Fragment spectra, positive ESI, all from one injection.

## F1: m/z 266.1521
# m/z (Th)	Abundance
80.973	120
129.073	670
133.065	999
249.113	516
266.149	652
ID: Likely siloxane background ion. A better scan would help confirm this. Confidence 0.93. Eluted at 35 s. CE 30.

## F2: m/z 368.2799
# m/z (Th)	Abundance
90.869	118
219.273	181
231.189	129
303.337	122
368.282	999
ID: Composition C21H38NO4+; not identified further. A better scan would help confirm this. Eluted at 38 s. CE 30.

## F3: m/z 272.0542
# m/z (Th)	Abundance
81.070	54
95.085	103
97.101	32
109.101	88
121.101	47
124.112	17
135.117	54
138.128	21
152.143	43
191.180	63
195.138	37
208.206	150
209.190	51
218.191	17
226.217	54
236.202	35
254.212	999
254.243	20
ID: Composition C10H19KNOS2+; not identified further. Another ion of the same compound would help confirm this. Some main peaks are unassigned, so the spectrum may be mixed. Eluted at 36 s. CE 30.

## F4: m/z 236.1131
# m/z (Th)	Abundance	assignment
86.097	12
104.071	169
117.055	39
159.065	999	C7H11O4+
171.120	37
176.071	15
204.066	15
219.047	54
ID: [M+NH4]+ of C9H14O6, probably triacetin, CC(=O)OCC(COC(C)=O)OC(C)=O. Confidence 0.81. Eluted at 29 s. CE 30.
Ranked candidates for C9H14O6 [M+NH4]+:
  0.81 triacetin, CC(=O)OCC(COC(C)=O)OC(C)=O
  0.04 1,1-diacetyloxypropan-2-yl acetate, CC(=O)OC(C)C(OC(C)=O)OC(C)=O
  0.15 other

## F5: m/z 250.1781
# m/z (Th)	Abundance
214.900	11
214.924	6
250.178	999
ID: Composition C13H25NNaO2+; not identified further. Another ion of the same compound would help confirm this. Eluted at 33 s. CE 30.

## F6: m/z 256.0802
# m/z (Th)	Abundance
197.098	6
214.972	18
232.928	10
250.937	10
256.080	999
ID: Composition C10H19NNaOS2+; not identified further. Another ion of the same compound would help confirm this. Eluted at 35 s. CE 30.

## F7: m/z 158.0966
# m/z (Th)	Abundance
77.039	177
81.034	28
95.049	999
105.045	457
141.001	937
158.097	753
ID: Low-mass fragments fit 77.039 C6H5+. The spectrum may be mixed. Eluted at 32 s. CE 30.

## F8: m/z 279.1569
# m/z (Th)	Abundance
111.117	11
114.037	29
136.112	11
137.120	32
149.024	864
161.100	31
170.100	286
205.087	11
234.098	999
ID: Composition C14H24NaO4+; not identified further. Another ion of the same compound would help confirm this. Some main peaks are unassigned, so the spectrum may be mixed. Eluted at 35 s. CE 30.

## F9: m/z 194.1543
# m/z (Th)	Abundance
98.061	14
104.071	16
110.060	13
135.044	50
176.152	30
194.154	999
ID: Ion formula probably C12H20NO+. Another ion of the same compound would help confirm this. Eluted at 33 s. CE 30.

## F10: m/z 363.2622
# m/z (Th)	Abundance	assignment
219.253	6
264.158	7	C13H23NNaO3+
363.262	999	C19H36N2NaO3+ precursor
ID: Ion formula probably C19H36N2NaO3+. A better scan would help confirm this. Confidence 0.80. Eluted at 44 s. CE 30.

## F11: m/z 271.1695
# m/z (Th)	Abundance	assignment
93.070	175	C7H9+
105.070	203	C8H9+
108.081	168
109.065	562	C7H9O+
135.080	282	C9H11O+
145.101	189	C11H13+
171.118	272	C13H15+
195.117	355	C15H15+
198.128	167
211.099	155
211.148	249	C16H19+
213.127	451	C15H17O+
226.123	999
228.126	638
243.150	833
253.159	190	C18H21O+
256.121	537
271.169	211	C18H23O2+ precursor
ID: Ion formula probably C18H23O2+. Confidence 0.59. Eluted at 42 s. CE 30.
Ranked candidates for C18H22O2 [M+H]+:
  0.39 6,11-dimethylhexadeca-3,5,7,9,11,13-hexaene-2,15-dione, CC(=O)C=CC=C(C)C=CC=CC(C)=CC=CC(C)=O
  0.05 octadeca-3,15-dien-8,10-diyne-2,17-dione, CC(=O)C=CCCCC#CC#CCCCC=CC(C)=O
  0.56 other

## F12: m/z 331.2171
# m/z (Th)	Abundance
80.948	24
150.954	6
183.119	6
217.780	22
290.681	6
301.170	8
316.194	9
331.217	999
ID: Ion formula probably C23H27N2+. A better scan would help confirm this. Eluted at 48 s. CE 30.

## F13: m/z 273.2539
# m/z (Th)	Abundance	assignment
81.070	42	C6H9+
83.086	73	C6H11+
95.086	215	C7H11+
97.101	56	C7H13+
107.086	33
109.101	178	C8H13+
111.081	29
123.117	35
133.101	38
151.149	36
175.148	308
193.159	322
211.170	181
215.747	74
215.771	59
228.196	999	C13H26NO2+
229.180	118
ID: Ion formula probably C15H33N2O2+. Another ion of the same compound would help confirm this. Confidence 0.83. Eluted at 34 s. CE 30.

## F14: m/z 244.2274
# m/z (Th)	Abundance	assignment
71.086	89	C5H11+
81.070	72	C6H9+
83.086	61	C6H11+
85.101	81	C6H13+
95.086	205	C7H11+
107.967	113
109.102	70	C8H13+
183.174	62	C12H23O+
202.011	54
219.227	70
226.180	86
226.217	90	C14H28NO+
227.202	634	C14H27O2+
244.228	999	C14H30NO2+ precursor
ID: [M+H]+ of C14H29NO2; a weak lead is N-(3-hydroxypropyl)undecanamide, CCCCCCCCCCC(=O)NCCCO or something close to it. Class: Organonitrogen compounds. Confidence 0.52. Eluted at 53 s. CE 30.
Ranked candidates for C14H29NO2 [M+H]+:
  0.30 N-lauroylethanolamine, CCCCCCCCCCCC(=O)NCCO
  0.11 N-(3-hydroxypropyl)undecanamide, CCCCCCCCCCC(=O)NCCCO
  0.05 2-aminoethyl dodecanoate, CCCCCCCCCCCC(=O)OCCN
  0.54 other

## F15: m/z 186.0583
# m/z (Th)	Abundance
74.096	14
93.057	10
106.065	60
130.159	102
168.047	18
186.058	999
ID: Ion formula probably C8H12NO2S+. The call may need more than this one scan. The spectrum may be mixed. Eluted at 29 s. CE 30.

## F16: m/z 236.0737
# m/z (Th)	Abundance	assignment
77.973	27
104.071	999
133.105	117
135.084	60
141.000	133	C6H5O2S+
143.089	33
171.121	163
219.048	540	C12H11O2S+
219.242	56
236.072	63	C12H14NO2S+ precursor
ID: Ion formula probably C12H14NO2S+. Another ion of the same compound would help confirm this. Confidence 0.58. Eluted at 51 s. CE 30.

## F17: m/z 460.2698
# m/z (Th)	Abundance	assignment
83.049	11
85.029	10
91.054	10
107.086	37
111.044	17
119.086	999	C9H11+
129.055	34
133.065	19
135.081	249	C9H11O+
147.065	25
281.139	52	C15H21O5+
415.212	121	C24H31O6+
460.271	12	C26H38NO6+ precursor
ID: Ion formula probably C26H38NO6+. A better scan would help confirm this. Confidence 0.80. Eluted at 41 s. CE 30.

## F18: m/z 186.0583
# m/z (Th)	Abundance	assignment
84.960	5
93.058	11	C6H7N+•
106.065	67	C7H8N+
168.048	22	C8H10NOS+
186.058	999	C8H12NO2S+ precursor
ID: Ion formula probably C8H12NO2S+. The call may need more than this one scan. Confidence 0.54. Eluted at 52 s. CE 30.

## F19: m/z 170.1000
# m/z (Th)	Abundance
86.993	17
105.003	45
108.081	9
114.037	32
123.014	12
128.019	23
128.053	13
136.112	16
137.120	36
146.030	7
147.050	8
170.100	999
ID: Composition C9H16NS+; not identified further. Possibly formed in the source. Eluted at 36 s. CE 30.

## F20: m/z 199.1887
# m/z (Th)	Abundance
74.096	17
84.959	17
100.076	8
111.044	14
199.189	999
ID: Ion formula probably C12H24NO+. The selected precursor is its M+1 isotope peak. Eluted at 38 s. CE 30.

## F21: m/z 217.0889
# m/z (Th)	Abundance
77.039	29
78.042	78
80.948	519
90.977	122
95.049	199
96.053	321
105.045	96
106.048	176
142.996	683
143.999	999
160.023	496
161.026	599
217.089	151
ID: Neutral losses: C4H8 to 161.026. Low-mass fragments fit 95.049 C6H7O+. Eluted at 49 s. CE 30.

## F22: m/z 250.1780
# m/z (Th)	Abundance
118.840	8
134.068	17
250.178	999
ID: Composition C13H25NNaO2+; not identified further. Another ion of the same compound would help confirm this. Eluted at 35 s. CE 30.

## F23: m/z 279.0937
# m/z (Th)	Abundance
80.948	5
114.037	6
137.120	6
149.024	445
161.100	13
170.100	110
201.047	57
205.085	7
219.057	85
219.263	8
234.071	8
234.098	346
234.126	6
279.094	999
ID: Composition C18H16OP+; not identified further. The spectrum may be mixed. Eluted at 36 s. CE 30.

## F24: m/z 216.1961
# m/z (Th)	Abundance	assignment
77.039	98	C6H5+
81.070	153	C6H9+
83.086	251	C6H11+
95.049	316	C6H7O+
95.086	84	C7H11+
97.065	79	C6H9O+
97.101	194	C7H13+
105.045	144
107.086	124	C8H11+
111.081	77	C7H11O+
121.101	113
125.096	80
142.996	999
160.022	593
163.148	474	C12H19+
181.159	281	C12H21O+
198.186	149	C12H24NO+
216.196	79	C12H26NO2+ precursor
ID: Ion formula probably C12H26NO2+. Confidence 0.52. Eluted at 30 s. CE 30.

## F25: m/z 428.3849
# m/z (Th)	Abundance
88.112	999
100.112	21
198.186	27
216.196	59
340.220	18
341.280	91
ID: Ranked ion formulas (unconfirmed): C24H50N3O3+ (85% of fragment height). If right, neutral C24H49N3O3, [M+H]+. Assuming C24H50N3O3+: fragments: 341.280 C19H37N2O3+, 216.196 C12H26NO2+, 88.112 C5H14N+. Eluted at 44 s. CE 30.

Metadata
Organism or sample type: Arabidopsis thaliana
MS platform: Thermo Q Exactive HF hybrid Orbitrap
Material: plant tissue
Method: lipidomics, CSH C18, positive mode
Project: Arabidopsis Nit1 knockout metabolomics
